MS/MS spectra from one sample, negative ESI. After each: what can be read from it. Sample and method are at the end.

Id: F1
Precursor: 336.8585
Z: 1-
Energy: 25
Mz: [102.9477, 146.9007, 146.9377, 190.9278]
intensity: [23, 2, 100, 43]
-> Reads as inorganic or metal-containing ion. (p = 0.80). tR 0.0 min.

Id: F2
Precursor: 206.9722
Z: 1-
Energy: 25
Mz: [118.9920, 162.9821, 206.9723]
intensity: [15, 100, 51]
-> Reads as inorganic or metal-containing ion. This scan alone may not settle the call. (p = 0.78). tR 0.0 min.

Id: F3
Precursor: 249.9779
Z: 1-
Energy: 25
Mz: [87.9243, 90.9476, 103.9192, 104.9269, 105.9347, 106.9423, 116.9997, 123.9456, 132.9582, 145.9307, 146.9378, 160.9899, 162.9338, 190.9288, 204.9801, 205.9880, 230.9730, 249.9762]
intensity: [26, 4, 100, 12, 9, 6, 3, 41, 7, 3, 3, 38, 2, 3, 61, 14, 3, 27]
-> Reads as inorganic or metal-containing ion. (p = 0.80). tR 0.1 min.

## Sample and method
Instrument: Thermo Q Exactive Plus Orbitrap
Study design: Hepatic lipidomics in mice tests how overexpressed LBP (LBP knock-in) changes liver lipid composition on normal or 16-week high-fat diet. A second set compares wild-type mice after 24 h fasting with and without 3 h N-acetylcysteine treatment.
Run type: pooled QC
Method: negative mode, reversed phase C18
This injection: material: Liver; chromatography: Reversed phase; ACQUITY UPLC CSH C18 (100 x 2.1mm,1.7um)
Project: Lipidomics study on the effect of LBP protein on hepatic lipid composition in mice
